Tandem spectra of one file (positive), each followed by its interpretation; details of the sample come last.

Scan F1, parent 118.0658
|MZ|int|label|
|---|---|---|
|77.044|9||
|78.985|14||
|78.999|10||
|89.042|21||
|90.048|30|C7H6+•|
|91.054|100|C7H7+|
|92.059|17||
|97.001|11||
|103.058|8||
|115.005|6||
|115.054|7||
|115.965|6||
|116.060|11||
|118.066|52||
Interpretation: Composition C8H8N+; not identified further. A better scan would help confirm this. It comes off at 123 s.

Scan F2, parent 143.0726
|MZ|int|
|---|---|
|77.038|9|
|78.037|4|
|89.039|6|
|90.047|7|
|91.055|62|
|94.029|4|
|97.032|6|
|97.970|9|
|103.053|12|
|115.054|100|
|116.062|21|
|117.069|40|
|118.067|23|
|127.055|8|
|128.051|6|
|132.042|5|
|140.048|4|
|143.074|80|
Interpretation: Precursor loses HCN to 116.062. Fragments with one fitting formula: 128.051 C9H6N+, 127.055 C10H7+, 115.054 C9H7+, 91.055 C7H7+, 89.039 C7H5+, 77.038 C6H5+. Commonly read as 91.055 (benzyl or tropylium), though other structures fit. It comes off at 124 s.

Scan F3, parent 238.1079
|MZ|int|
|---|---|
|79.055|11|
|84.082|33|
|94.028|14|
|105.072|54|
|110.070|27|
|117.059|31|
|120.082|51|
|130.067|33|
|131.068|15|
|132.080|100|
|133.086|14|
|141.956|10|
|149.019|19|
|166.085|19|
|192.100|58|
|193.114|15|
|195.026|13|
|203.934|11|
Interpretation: C12H16NO4+; most likely C12H15NO4 as [M+H]+. No structure assigned. It comes off at 128 s.

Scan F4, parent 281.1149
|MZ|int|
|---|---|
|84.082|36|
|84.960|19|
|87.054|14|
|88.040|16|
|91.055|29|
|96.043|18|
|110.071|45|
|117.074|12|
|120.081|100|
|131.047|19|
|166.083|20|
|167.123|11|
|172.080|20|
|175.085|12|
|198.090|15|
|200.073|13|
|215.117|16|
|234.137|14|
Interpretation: Composition C13H17N2O5+; not identified further. A better scan would help confirm this. It comes off at 129 s.

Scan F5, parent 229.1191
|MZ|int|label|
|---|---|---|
|84.045|100|C4H6NO+|
|84.082|7|C5H10N+|
|85.043|14||
|86.097|56|C5H12N+|
|93.071|9|C7H9+|
|97.967|9||
|112.084|10||
|113.108|19|C6H13N2+|
|113.965|6||
|116.072|35|C5H10NO2+|
|124.082|6||
|128.950|10||
|136.933|11||
|141.101|13||
|155.057|7||
|155.117|9||
|169.099|14|C8H13N2O2+|
|173.911|6||
Interpretation: C10H17N2O4+; most likely C10H16N2O4 as [M+H]+. No structure assigned. Likely class: Carboxylic acids and derivatives. A better scan would help confirm this. It comes off at 131 s.

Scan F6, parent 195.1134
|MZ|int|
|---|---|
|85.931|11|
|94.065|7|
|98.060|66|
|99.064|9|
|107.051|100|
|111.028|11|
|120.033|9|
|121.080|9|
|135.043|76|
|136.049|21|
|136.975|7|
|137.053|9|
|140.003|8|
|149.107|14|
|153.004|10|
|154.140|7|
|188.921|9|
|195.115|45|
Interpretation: Composition C10H15N2O2+; not identified further. A better scan would help confirm this. It comes off at 131 s.

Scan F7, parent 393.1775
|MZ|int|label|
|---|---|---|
|84.082|48|C5H10N+|
|86.061|26|C4H8NO+|
|110.072|38|C5H8N3+|
|120.079|57||
|124.088|15|C6H10N3+|
|127.088|22|C6H11N2O+|
|129.100|20||
|130.051|37|C5H8NO3+|
|130.088|23||
|143.120|15||
|169.098|18|C8H13N2O2+|
|177.103|22|C10H13N2O+|
|178.103|20||
|185.111|17||
|187.107|16||
|189.089|100|C7H13N2O4+|
|234.131|19||
|381.160|15||
Interpretation: Ion formula probably C18H25N4O6+. It comes off at 132 s.

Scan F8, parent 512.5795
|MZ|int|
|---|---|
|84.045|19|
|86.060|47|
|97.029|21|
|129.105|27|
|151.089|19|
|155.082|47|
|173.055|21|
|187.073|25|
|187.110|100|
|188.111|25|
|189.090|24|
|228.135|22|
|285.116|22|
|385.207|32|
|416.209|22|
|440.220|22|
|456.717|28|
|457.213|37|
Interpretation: Fragments with one fitting formula: 86.060 C4H8NO+, 84.045 C4H6NO+. Commonly read as 84.045 (glutamate or glutamine fragment), though other structures fit. It comes off at 133 s.

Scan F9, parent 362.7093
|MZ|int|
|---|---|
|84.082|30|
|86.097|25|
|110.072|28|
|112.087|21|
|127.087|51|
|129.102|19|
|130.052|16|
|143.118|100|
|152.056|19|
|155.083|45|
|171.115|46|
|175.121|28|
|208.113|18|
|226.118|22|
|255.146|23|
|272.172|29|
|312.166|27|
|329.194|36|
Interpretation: Fragments with one fitting formula: 112.087 C5H10N3+, 110.072 C5H8N3+, 86.097 C5H12N+. Commonly read as 110.072 (histidine immonium), 86.097 (leucine or isoleucine immonium), though other structures fit. It comes off at 133 s.

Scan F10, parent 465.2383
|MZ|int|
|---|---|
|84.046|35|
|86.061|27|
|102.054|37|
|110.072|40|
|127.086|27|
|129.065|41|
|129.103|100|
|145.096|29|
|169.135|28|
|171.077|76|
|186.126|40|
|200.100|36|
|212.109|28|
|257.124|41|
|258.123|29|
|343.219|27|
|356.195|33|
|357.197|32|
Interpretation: Ion formula probably C27H33N2O5+. It comes off at 133 s.

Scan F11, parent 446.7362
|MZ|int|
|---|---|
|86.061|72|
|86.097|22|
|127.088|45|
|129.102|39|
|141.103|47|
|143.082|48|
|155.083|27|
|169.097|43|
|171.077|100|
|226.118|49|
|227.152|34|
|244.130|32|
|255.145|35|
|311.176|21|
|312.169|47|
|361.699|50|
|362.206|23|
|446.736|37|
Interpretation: Fragments with one fitting formula: 171.077 C7H11N2O3+, 143.082 C6H11N2O2+, 127.088 C6H11N2O+, 86.097 C5H12N+, 86.061 C4H8NO+. Commonly read as 86.097 (leucine or isoleucine immonium), though other structures fit. It comes off at 134 s.

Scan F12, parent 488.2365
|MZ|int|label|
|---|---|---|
|84.083|16||
|86.061|85|C4H8NO+|
|86.097|27|C5H12N+|
|110.072|12|C5H8N3+|
|127.088|9|C6H11N2O+|
|129.102|35|C6H13N2O+|
|143.083|35|C6H11N2O2+|
|143.118|25||
|155.081|9||
|171.076|71|C5H9N5O2+•|
|187.072|9|C7H11N2O4+|
|189.086|14||
|205.084|24|C7H13N2O5+|
|226.120|8|C10H16N3O3+|
|255.143|10||
|300.118|9|C7H18N5O8+|
|318.130|100|C12H20N3O7+|
|319.136|21||
Interpretation: C20H34N5O9+; most likely C20H33N5O9 as [M+H]+. No structure assigned. It comes off at 135 s.
Possible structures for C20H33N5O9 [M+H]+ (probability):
- CC(C)CC(NC(=O)CN)C(=O)N1CC(O)CC1C(=O)NCC(=O)NC(CCC(=O)O)C(=O)O, p=25%
- CCC(C)C(NC(=O)CN)C(=O)N1CC(O)CC1C(=O)NCC(=O)NC(CCC(=O)O)C(=O)O (in silico), p=3%
- not listed, p=72%

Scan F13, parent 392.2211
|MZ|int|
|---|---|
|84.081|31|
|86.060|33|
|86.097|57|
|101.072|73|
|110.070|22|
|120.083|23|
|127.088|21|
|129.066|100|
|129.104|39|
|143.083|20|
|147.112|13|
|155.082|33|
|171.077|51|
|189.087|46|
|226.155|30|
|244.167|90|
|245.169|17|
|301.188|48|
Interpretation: Tentative formulas, best first: C17H34N3O5S+ (score 0.10, explains 80%). Fragments with one fitting formula: 171.077 C7H11N2O3+, 129.104 C6H13N2O+, 129.066 C5H9N2O2+, 127.088 C6H11N2O+, 101.072 C4H9N2O+, 86.097 C5H12N+, 86.060 C4H8NO+, 84.081 C5H10N+. Commonly read as 86.097 (leucine or isoleucine immonium), 84.081 (lysine or pipecolate immonium), though other structures fit. It comes off at 136 s.

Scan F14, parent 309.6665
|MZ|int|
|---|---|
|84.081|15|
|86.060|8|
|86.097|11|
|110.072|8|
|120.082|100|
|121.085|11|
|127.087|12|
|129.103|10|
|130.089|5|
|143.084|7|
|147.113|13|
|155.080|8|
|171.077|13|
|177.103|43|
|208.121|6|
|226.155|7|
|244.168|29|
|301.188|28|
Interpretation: Fragments with one fitting formula: 86.097 C5H12N+, 86.060 C4H8NO+, 84.081 C5H10N+. It comes off at 137 s.

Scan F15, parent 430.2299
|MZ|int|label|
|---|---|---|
|84.045|16|C4H6NO+|
|84.082|23|C5H10N+|
|86.060|86|C4H8NO+|
|86.097|35|C5H12N+|
|110.072|36|C5H8N3+|
|127.088|35|C6H11N2O+|
|129.103|41|C6H13N2O+|
|143.083|47|C6H11N2O2+|
|143.119|25|C7H15N2O+|
|147.077|22|C5H11N2O3+|
|155.081|64|C5H9N5O+•|
|171.078|57|C7H11N2O3+|
|183.148|12||
|189.088|11|C7H13N2O4+|
|226.121|11|C10H16N3O3+|
|260.126|100|C10H18N3O5+|
|261.129|20||
|302.170|13|C8H24N5O7+|
Interpretation: Ion formula probably C18H32N5O7+. It comes off at 139 s.

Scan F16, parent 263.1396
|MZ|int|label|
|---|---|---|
|84.082|100|C5H10N+|
|86.098|53|C5H12N+|
|91.055|47|C7H7+|
|110.072|54||
|112.087|13||
|120.081|92|C8H10N+|
|121.084|14||
|129.103|32|C6H13N2O+|
|130.066|13|C9H8N+|
|132.081|15|C9H10N+|
|136.076|20|C8H10NO+|
|143.086|12|C11H11+|
|144.080|13||
|156.076|20||
|169.134|12||
|175.089|31||
|203.080|27||
|263.139|21|C14H19N2O3+ precursor|
Interpretation: Ion formula probably C14H19N2O3+. A better scan would help confirm this. It comes off at 139 s.

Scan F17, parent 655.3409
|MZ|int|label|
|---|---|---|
|86.061|19|C4H8NO+|
|86.097|12|C5H12N+|
|127.087|22|C6H11N2O+|
|155.082|30|C7H11N2O2+|
|169.098|15|C8H13N2O2+|
|171.077|29|C7H11N2O3+|
|189.089|25||
|226.119|24|C10H16N3O3+|
|260.127|28||
|268.129|25||
|315.168|46||
|339.165|24||
|357.177|83||
|358.178|13||
|396.189|14||
|414.198|29|C12H28N7O9+|
|485.236|100||
|486.236|27||
Interpretation: Ion formula probably C28H47N8O10+. It comes off at 141 s.

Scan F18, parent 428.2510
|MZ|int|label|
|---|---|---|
|84.082|12|C5H10N+|
|86.097|24|C5H12N+|
|110.072|12|C5H8N3+|
|116.072|58|C5H10NO2+|
|117.073|7||
|120.082|8|C8H10N+|
|127.088|9||
|129.103|74|C6H13N2O+|
|130.105|7||
|155.083|7|C7H11N2O2+|
|157.097|38||
|171.077|6|C7H11N2O3+|
|173.093|100|C7H13N2O3+|
|174.099|9||
|199.182|8|C11H23N2O+|
|203.103|24||
|256.169|10||
|272.163|9|C12H22N3O4+|
Interpretation: C19H34N5O6+; most likely C19H33N5O6 as [M+H]+. No structure assigned. It comes off at 141 s.
Possible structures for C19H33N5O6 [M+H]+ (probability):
- CC(C)C(NC(=O)CN)C(=O)NC(C(=O)NCC(=O)N1CCCC1C(=O)O)C(C)C (in silico), p=10%
- not listed, p=90%

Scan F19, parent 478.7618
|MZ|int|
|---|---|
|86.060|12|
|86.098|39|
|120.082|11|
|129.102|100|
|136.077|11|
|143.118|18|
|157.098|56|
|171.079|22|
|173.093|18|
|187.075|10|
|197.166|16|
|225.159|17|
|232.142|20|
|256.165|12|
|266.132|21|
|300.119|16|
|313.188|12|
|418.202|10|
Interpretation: Fragments with one fitting formula: 173.093 C7H13N2O3+, 136.077 C8H10NO+, 120.082 C8H10N+, 86.060 C4H8NO+. It comes off at 142 s.

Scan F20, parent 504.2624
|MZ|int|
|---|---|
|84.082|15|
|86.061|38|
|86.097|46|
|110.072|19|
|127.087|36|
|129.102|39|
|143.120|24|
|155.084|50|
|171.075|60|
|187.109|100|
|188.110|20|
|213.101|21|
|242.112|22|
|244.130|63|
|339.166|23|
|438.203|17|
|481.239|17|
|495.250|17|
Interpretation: Fragments with one fitting formula: 143.120 C7H15N2O+, 86.097 C5H12N+, 86.061 C4H8NO+, 84.082 C5H10N+. Commonly read as 86.097 (leucine or isoleucine immonium), 84.082 (lysine or pipecolate immonium), though other structures fit. It comes off at 142 s.

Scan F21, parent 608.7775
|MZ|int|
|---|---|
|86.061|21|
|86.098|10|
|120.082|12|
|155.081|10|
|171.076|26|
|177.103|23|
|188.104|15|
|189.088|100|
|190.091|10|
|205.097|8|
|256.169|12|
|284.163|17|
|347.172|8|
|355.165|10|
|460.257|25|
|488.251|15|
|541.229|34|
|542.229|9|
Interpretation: Fragments with one fitting formula: 120.082 C8H10N+, 86.061 C4H8NO+. It comes off at 150 s.

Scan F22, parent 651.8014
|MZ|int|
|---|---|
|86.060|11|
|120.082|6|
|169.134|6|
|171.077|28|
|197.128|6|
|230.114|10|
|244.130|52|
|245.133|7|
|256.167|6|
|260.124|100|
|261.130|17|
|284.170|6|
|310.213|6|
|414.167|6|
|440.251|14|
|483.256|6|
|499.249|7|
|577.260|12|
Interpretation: Fragments with one fitting formula: 171.077 C7H11N2O3+, 120.082 C8H10N+, 86.060 C4H8NO+. It comes off at 151 s.

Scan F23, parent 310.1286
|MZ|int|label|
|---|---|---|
|87.044|5|C4H7O2+|
|105.071|12|C8H9+|
|117.058|5||
|130.066|7|C9H8N+|
|132.082|100|C9H10N+|
|133.084|5||
|178.087|16|C10H12NO2+|
|264.123|20|C14H18NO4+|
|265.127|4||
Interpretation: C15H20NO6+; most likely C15H19NO6 as [M+H]+. No structure assigned. Likely class: Carboxylic acids and derivatives. A better scan would help confirm this. It comes off at 152 s.

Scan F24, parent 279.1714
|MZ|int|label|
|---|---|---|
|84.045|11|C4H6NO+|
|84.082|7|C5H10N+|
|86.097|100|C5H12N+|
|97.053|5||
|100.021|7||
|120.083|44||
|129.051|7||
|136.074|7||
|141.102|7||
|158.016|5||
|163.136|5||
|166.085|8||
|178.094|5||
|179.148|5||
|191.086|8||
|213.925|5||
|253.084|8||
|279.170|10|C15H23N2O3+ precursor|
Interpretation: [M+H]+ of C15H22N2O3; a weak lead is H-Ile-Phe, CCC(C)C(N)C(=O)NC(Cc1ccccc1)C(=O)O or something close to it. Likely class: Carboxylic acids and derivatives. It comes off at 152 s.

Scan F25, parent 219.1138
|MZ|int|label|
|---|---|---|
|84.082|8|C5H10N+|
|103.055|11|C8H7+|
|118.066|5|C8H8N+|
|120.081|100|C8H10N+|
|121.083|12||
|122.981|4||
|128.060|7||
|129.063|4||
|130.980|5||
|132.006|5||
|135.026|6||
|146.095|31||
|149.107|8|C9H13N2+|
|154.942|4||
|158.118|6||
|161.085|5||
|174.091|10||
|191.083|8|C10H11N2O2+|
Interpretation: C12H15N2O2+; most likely C12H14N2O2 as [M+H]+. No structure assigned. Likely class: Carboxylic acids and derivatives. A better scan would help confirm this. It comes off at 153 s.
Possible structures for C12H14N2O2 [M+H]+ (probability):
- Cyclo(L-Phe-Ala), CC1NC(=O)C(Cc2ccccc2)NC1=O, p=47%
- not listed, p=53%

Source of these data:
Acquired on: maXis
Extract: methanol
Method: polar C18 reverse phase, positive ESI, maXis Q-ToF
Time: 72 h anaerobic incubation
Run type: medium control
Study: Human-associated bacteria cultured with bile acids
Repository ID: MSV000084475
